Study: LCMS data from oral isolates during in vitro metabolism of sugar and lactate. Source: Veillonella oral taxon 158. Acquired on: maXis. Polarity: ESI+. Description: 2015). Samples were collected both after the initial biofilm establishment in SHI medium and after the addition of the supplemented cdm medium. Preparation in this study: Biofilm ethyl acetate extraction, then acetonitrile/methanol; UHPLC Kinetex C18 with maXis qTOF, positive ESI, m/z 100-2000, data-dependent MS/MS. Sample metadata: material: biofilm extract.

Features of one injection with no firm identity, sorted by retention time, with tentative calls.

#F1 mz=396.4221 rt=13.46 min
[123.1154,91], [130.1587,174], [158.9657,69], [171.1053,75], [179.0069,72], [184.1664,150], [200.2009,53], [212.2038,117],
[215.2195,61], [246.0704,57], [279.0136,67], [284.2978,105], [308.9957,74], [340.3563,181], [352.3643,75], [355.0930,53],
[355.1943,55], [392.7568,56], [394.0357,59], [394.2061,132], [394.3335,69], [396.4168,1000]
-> Ion formula probably C26H54NO+.

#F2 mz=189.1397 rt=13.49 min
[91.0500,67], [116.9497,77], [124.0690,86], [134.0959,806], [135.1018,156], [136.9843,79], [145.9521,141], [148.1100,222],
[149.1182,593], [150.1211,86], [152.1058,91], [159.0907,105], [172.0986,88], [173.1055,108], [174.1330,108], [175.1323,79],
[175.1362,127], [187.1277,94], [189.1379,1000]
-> Ion formula C12H17N2+; adduct and structure open. A better scan would help confirm this. Estimated probability 0.96.
Peaks:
- 189.1379: C12H17N2+ precursor
- 173.1055: C11H13N2+ (CH4 lost)
- 159.0907: C10H11N2+ (C2H6 lost)
- 148.1100: C10H14N+ (C2H3N lost)
- 134.0959: C9H12N+ (C3H5N lost)

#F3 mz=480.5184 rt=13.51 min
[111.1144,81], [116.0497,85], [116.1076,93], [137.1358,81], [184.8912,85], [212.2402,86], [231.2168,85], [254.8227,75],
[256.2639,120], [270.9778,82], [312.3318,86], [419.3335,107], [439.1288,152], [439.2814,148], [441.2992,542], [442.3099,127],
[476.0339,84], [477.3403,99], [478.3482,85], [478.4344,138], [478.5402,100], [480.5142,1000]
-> Ion formula probably C32H66NO+. A better scan would help confirm this.

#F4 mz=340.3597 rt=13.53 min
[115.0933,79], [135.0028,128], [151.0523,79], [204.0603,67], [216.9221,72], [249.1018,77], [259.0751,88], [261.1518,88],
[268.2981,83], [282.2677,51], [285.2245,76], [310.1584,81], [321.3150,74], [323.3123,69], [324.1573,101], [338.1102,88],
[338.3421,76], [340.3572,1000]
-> Ion formula C22H46NO+; adduct and structure open. A better scan would help confirm this.

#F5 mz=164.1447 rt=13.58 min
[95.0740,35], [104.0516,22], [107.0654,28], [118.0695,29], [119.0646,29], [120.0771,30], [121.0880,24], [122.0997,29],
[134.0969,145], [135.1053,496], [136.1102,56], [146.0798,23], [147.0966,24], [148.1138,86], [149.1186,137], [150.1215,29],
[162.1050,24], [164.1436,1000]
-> Likely formula C11H17N ([M+H]+, ion C11H18N+). A better scan would help confirm this. Estimated probability 0.83.
Peaks:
- 164.1436: C11H18N+ precursor
- 134.0969: C9H12N+ (C2H6 lost)

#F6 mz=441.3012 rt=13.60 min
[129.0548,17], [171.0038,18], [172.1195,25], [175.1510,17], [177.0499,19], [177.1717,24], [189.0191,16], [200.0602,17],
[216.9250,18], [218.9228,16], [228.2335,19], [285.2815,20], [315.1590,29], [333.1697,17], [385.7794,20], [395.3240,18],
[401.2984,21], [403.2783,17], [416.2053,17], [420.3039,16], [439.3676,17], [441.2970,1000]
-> Ion formula C26H42NaO4+; adduct and structure open. Another ion of the same compound would help confirm this.

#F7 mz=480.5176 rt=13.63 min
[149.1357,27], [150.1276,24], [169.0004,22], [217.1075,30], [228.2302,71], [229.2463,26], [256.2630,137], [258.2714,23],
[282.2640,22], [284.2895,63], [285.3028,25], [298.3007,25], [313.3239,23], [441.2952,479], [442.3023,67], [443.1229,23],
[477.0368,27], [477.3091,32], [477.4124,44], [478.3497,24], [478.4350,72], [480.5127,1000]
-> Ion formula probably C32H66NO+. A better scan would help confirm this.

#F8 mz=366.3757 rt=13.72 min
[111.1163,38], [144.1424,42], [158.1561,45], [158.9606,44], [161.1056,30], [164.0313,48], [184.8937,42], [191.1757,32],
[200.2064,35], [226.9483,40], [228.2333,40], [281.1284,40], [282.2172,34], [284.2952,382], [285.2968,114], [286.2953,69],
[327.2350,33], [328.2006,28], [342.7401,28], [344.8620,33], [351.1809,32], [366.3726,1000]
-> Ion formula C24H48NO+; adduct and structure open.

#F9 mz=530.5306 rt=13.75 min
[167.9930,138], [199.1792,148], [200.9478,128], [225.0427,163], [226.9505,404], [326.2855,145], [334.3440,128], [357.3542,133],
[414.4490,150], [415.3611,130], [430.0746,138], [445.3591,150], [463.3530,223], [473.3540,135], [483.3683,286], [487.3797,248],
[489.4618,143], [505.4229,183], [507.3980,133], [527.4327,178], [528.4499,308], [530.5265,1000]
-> Ion formula probably C34H69NNaO+. Another ion of the same compound would help confirm this. Some main peaks are unassigned, so the spectrum may be mixed.

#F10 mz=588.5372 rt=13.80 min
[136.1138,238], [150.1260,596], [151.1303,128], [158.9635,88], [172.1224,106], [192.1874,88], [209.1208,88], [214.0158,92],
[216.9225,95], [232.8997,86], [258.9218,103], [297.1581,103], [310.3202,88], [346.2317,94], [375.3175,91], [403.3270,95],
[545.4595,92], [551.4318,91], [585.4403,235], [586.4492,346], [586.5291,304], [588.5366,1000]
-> Ion formula C36H71NNaO3+; adduct and structure open. Another ion of the same compound would help confirm this.

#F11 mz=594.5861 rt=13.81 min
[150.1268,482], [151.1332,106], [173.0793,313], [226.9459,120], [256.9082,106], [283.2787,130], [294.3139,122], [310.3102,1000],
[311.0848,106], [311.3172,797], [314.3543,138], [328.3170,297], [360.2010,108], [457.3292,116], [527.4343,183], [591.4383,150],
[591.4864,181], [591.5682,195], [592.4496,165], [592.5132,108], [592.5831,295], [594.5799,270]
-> Ion formula probably C38H76NO3+.

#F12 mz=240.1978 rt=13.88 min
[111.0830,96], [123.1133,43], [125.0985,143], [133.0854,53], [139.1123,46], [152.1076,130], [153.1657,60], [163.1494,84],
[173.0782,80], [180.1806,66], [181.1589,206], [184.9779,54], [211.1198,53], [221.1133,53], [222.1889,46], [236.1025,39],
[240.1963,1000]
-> Ion formula probably C14H26NO2+.

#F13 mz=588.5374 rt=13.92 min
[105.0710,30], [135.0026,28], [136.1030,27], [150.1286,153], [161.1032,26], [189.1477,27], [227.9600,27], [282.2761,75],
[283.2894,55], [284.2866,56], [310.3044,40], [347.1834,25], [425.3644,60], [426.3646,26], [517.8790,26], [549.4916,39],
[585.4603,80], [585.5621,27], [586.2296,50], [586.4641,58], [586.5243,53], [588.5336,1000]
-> Ion formula probably C36H71NNaO3+. Another ion of the same compound would help confirm this.

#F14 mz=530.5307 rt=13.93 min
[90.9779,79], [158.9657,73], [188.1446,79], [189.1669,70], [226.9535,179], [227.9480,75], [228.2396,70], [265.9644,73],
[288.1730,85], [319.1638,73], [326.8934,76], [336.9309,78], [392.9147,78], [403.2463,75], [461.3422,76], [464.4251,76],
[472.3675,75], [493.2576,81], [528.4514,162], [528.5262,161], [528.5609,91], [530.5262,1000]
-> Ion formula probably C34H69NNaO+. Another ion of the same compound would help confirm this.

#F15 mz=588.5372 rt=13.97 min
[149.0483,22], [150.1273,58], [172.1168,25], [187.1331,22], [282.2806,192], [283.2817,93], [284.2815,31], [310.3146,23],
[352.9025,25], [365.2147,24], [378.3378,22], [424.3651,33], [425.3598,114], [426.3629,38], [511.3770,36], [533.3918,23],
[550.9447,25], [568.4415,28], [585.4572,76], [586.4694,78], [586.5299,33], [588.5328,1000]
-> A weak lead: Cer 38:3;O3, C38H71NO4, [M+H-H2O]+.

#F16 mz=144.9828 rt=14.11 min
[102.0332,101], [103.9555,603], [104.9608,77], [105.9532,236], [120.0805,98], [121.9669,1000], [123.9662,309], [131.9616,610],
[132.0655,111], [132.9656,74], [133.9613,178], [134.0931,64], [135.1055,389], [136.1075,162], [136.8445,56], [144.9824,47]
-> Likely inorganic or metal-containing ion. Estimated probability 0.80.

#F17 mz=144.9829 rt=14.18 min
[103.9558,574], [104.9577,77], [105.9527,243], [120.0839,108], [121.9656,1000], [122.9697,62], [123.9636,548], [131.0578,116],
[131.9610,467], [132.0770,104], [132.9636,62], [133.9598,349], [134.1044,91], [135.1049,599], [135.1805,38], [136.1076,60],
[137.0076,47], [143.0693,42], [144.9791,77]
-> Likely inorganic or metal-containing ion. Estimated probability 0.80.

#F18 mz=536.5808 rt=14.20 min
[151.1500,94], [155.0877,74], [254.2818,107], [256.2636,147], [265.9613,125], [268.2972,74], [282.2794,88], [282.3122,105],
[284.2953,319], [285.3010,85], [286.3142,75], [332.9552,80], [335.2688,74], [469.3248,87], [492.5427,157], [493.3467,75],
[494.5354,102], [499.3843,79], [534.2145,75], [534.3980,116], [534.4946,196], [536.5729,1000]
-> Ion formula probably C36H74NO+. A better scan would help confirm this.

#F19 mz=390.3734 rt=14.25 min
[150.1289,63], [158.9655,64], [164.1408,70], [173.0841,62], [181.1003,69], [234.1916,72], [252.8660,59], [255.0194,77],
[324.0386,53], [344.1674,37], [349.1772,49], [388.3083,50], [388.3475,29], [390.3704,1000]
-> Ion formula probably C24H49NNaO+. Another ion of the same compound would help confirm this.

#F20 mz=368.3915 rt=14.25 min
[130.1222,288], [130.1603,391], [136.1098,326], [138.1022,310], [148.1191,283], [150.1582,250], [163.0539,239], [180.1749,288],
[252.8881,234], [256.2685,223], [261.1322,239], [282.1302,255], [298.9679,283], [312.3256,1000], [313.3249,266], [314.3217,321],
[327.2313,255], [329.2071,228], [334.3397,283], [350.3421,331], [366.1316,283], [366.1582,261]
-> Ion formula probably C24H50NO+. A better scan would help confirm this.

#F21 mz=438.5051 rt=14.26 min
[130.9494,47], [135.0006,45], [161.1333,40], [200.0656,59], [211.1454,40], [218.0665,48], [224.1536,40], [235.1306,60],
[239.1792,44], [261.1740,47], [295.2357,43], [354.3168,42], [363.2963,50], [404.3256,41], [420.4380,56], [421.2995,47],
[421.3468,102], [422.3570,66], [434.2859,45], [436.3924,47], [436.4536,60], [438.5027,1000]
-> Ion formula probably C30H64N+. A better scan would help confirm this.

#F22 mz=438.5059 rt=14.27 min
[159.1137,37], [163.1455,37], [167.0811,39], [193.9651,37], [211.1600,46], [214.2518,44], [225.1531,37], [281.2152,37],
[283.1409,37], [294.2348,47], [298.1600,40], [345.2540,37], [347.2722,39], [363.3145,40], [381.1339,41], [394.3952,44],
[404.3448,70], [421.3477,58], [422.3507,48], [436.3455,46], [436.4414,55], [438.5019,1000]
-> Ion formula probably C30H64N+. A better scan would help confirm this.
